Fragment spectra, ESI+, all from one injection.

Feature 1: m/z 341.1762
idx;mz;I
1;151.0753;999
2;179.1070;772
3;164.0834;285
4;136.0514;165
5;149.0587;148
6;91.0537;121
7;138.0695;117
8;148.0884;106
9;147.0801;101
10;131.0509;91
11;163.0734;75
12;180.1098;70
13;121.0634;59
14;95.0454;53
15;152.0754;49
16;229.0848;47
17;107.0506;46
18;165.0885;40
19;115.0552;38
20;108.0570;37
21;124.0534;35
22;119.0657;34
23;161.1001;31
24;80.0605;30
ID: C21H25O4+; most likely C21H24O4 as [M+H]+. No structure assigned. It comes off at 3.7 min.
Fragment ions: m/z 91.0537 C7H7+ | m/z 107.0506 C7H7O+ | m/z 121.0634 C8H9O+ | m/z 131.0509 C9H7O+ | m/z 147.0801 C10H11O+ (loss of C11H14O3) | m/z 149.0587 C9H9O2+ (loss of C12H16O2) | m/z 151.0753 C9H11O2+ (loss of C12H14O2) | m/z 163.0734 C10H11O2+ (loss of C11H14O2) | m/z 179.1070 C11H15O2+ (loss of C10H10O2) | m/z 229.0848 C14H13O3+ (loss of C7H12O)

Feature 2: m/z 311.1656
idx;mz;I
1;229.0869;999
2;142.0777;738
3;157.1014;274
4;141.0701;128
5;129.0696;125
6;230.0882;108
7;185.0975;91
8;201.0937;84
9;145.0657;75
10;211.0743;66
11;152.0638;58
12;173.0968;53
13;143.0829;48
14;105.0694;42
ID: Tentatively C=CC1(C)CC(C=C(C)C)Oc2c1c(=O)oc1cccc(C)c21 or a related isomer (C20H22O3, [M+H]+). It comes off at 3.9 min.
Candidates for C20H22O3 [M+H]+, with the chance of each: C=CC1(C)CC(C=C(C)C)Oc2c1c(=O)oc1cccc(C)c21, p=26% | Cc1c2c(cc3c4c(c(=O)oc13)CCC4)CCC1(CCCC1)O2 (in silico), p=3% | not listed, p=71%
Fragment ions: m/z 105.0694 C8H9+ | m/z 129.0696 C10H9+ (loss of C10H14O3) | m/z 141.0701 C11H9+ (loss of C9H14O3) | m/z 145.0657 C10H9O+ (loss of C10H14O2) | m/z 157.1014 C12H13+ (loss of C8H10O3) | m/z 173.0968 C12H13O+ (loss of C8H10O2) | m/z 185.0975 C13H13O+ (loss of C7H10O2) | m/z 211.0743 C14H11O2+ (loss of C6H12O) | m/z 229.0869 C14H13O3+ (loss of C6H10)

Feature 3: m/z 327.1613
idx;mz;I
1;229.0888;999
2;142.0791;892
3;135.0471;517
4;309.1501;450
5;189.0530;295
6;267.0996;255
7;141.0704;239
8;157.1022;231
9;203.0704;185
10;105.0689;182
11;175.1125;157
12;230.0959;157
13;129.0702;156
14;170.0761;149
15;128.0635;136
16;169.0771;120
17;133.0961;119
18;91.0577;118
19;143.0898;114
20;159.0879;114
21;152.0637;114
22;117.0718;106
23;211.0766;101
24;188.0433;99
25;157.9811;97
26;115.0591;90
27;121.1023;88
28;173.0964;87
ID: C20H23O4+; most likely C20H22O4 as [M+H]+. No structure assigned. It comes off at 3.5 min.
Fragment ions: m/z 105.0689 C8H9+ | m/z 121.1023 C9H13+ | m/z 129.0702 C10H9+ (loss of C10H14O4) | m/z 141.0704 C11H9+ (loss of C9H14O4) | m/z 157.1022 C12H13+ (loss of C8H10O4) | m/z 173.0964 C12H13O+ (loss of C8H10O3) | m/z 175.1125 C12H15O+ (loss of C8H8O3) | m/z 189.0530 C11H9O3+ (loss of C9H14O) | m/z 203.0704 C12H11O3+ (loss of C8H12O) | m/z 211.0766 C14H11O2+ (loss of C6H12O2) | m/z 267.0996 C17H15O3+ (loss of C3H8O) | m/z 309.1501 C20H21O3+ (loss of H2O)

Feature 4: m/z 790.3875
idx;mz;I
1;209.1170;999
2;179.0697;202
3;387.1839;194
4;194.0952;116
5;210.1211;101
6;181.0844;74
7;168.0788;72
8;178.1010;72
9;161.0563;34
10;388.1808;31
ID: Tentatively COc1cc(C=CC=O)ccc1OC(C)Cc1cc(OC)c(OC)c(OC)c1 or a related isomer (C22H26O6, [2M+NH4]+). This ion alone may not settle the call. It comes off at 3.4 min.
Fragment ions: m/z 179.0697 C10H11O3+ | m/z 181.0844 C10H13O3+ | m/z 194.0952 C14H12N+ | m/z 209.1170 C12H17O3+

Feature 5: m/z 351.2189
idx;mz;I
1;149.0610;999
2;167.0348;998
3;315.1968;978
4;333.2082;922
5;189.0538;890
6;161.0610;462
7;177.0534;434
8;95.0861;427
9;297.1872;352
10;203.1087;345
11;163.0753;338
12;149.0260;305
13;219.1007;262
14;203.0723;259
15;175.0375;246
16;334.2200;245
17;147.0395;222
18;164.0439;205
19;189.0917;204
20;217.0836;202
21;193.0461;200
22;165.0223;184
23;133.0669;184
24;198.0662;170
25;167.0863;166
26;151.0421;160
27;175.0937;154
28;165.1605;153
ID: [M+H]+ of C20H30O5; probably CC(O)CCCCCCCCCC1Cc2cc(O)cc(O)c2C(=O)O1 or a near isomer. Class: Benzene and substituted derivatives. It comes off at 3.7 min.
Candidates for C20H30O5 [M+H]+, with the chance of each: CC(O)CCCCCCCCCC1Cc2cc(O)cc(O)c2C(=O)O1, p=48% | CCCCCC(O)CCCCCC1Cc2cc(O)cc(O)c2C(=O)O1, p=15% | CCCC(O)CCCCCCCC1Cc2cc(O)cc(O)c2C(=O)O1, p=13% | CCC(O)CCCCCCCCC1Cc2cc(O)cc(O)c2C(=O)O1, p=6% | not listed, p=18%
Fragment ions: m/z 95.0861 C7H11+ | m/z 149.0610 C9H9O2+ | m/z 161.0610 C10H9O2+ (loss of C10H22O3) | m/z 163.0753 C10H11O2+ (loss of C10H20O3) | m/z 167.0348 C8H7O4+ (loss of C12H24O) | m/z 167.0863 C13H11+ (loss of C7H20O5) | m/z 175.0375 C10H7O3+ (loss of C10H24O2) | m/z 177.0534 C10H9O3+ (loss of C10H22O2) | m/z 189.0538 C11H9O3+ (loss of C9H22O2) | m/z 189.0917 C12H13O2+ (loss of C8H18O3) | m/z 203.1087 C13H15O2+ (loss of C7H16O3) | m/z 219.1007 C13H15O3+ (loss of C7H16O2) | m/z 297.1872 C20H25O2+ (loss of 3 H2O) | m/z 315.1968 C20H27O3+ (loss of 2 H2O) | m/z 333.2082 C20H29O4+ (loss of H2O)

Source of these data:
MS platform: Maxis II HD Bruker q-TOF
Material: 1-(3,5-dihydroxyphenyl)-12-hydroxytridecan-2-one
Run type: standard
Study: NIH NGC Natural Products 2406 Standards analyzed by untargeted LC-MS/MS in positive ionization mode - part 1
Keywords: Natural Products, NIH, Standards, Spectral libraries, Pure compounds
MassIVE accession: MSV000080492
